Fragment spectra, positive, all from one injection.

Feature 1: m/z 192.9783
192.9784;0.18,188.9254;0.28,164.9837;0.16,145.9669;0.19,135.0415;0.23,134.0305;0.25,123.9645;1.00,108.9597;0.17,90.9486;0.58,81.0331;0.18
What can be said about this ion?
Mass differences fit CO to 164.9837. Formula: undetermined. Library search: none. RT = 697 s

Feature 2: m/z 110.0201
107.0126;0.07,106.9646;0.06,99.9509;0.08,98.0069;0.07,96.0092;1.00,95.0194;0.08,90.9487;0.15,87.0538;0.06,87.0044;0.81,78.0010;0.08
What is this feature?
Probably not a sample metabolite as such: magnesium adduct ion, MgC2H4N3O+. RT = 698 s

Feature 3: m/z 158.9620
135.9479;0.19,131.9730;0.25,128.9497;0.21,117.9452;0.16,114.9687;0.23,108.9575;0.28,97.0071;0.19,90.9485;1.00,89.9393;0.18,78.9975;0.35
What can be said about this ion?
Likely inorganic or metal-containing ion. RT = 703 s

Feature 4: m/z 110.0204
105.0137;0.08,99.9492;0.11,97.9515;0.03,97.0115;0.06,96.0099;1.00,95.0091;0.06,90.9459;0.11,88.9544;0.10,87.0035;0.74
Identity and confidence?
Probably not a sample metabolite as such: magnesium adduct ion, MgC2H4N3O+. This scan alone may not settle the call. RT = 701 s

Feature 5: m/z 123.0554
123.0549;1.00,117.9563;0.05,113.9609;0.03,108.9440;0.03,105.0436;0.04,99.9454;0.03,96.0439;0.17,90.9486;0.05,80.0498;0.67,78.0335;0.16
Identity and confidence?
[M+H]+ of C6H6N2O; probably Nicotinamide, NC(=O)c1cccnc1 or a near isomer. Likely class: Pyridines and derivatives. RT = 703 s.
Structure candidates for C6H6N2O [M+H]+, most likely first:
  Nicotinamide, NC(=O)c1cccnc1 (0.48)
  something else (0.52)
Assigned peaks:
  78.0335 C5H4N+ (CH3NO lost)
  80.0498 C5H6N+ (HNCO lost)
  96.0439 C5H6NO+ (HCN lost)
  123.0549 C6H7N2O+ (precursor)

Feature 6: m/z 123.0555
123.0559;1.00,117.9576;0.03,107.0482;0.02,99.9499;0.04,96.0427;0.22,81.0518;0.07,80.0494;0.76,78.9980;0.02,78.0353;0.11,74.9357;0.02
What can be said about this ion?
Likely Nicotinamide, NC(=O)c1cccnc1 (C6H6N2O, [M+H]+). Likely class: Pyridines and derivatives. This scan alone may not settle the call. RT = 701 s.
Structure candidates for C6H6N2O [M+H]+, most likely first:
  Nicotinamide, NC(=O)c1cccnc1 (0.89)
  something else (0.11)
Assigned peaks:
  80.0494 C5H6N+ (HNCO lost)
  123.0559 C6H7N2O+ (precursor)

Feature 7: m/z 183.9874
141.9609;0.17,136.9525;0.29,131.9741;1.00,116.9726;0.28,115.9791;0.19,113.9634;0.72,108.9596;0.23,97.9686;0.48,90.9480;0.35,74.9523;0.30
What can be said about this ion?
Likely inorganic or metal-containing ion. RT = 702 s

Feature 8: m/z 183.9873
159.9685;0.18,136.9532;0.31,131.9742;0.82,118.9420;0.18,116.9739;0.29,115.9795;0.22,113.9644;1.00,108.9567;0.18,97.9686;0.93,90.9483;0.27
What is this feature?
Likely inorganic or metal-containing ion. RT = 699 s

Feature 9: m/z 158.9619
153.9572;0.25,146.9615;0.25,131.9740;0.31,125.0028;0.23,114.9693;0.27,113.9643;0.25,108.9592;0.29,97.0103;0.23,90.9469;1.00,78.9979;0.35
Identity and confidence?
Likely inorganic or metal-containing ion. RT = 705 s

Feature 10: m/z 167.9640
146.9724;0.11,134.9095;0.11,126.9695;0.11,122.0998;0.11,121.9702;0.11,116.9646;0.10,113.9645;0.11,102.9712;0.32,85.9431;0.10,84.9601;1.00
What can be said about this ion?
Likely inorganic or metal-containing ion. This scan alone may not settle the call. RT = 699 s

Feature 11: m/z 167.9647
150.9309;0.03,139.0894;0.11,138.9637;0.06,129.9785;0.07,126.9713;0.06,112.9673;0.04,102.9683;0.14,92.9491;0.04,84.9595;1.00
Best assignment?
Likely inorganic or metal-containing ion. This scan alone may not settle the call. RT = 697 s

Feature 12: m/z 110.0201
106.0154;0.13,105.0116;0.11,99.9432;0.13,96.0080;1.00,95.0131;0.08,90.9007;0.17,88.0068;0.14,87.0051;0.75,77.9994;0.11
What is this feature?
Probably not a sample metabolite as such: magnesium adduct ion, MgC2H4N3O+. This scan alone may not settle the call. RT = 705 s

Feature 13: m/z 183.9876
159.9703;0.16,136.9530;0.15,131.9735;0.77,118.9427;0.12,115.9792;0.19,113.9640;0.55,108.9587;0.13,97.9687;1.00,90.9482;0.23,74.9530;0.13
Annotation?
Likely inorganic or metal-containing ion. RT = 698 s

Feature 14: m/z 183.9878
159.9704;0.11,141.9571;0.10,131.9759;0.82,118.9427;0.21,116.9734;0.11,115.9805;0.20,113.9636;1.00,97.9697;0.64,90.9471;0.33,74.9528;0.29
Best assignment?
Likely inorganic or metal-containing ion. RT = 703 s

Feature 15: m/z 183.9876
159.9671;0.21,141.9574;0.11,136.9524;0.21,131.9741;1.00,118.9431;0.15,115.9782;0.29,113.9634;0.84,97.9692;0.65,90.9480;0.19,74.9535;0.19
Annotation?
Likely inorganic or metal-containing ion. RT = 697 s

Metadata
Instrument: maXis
Preparation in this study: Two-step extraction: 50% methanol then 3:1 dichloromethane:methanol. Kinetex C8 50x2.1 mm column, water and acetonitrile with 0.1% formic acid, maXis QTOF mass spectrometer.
Run type: pooled QC
Dataset: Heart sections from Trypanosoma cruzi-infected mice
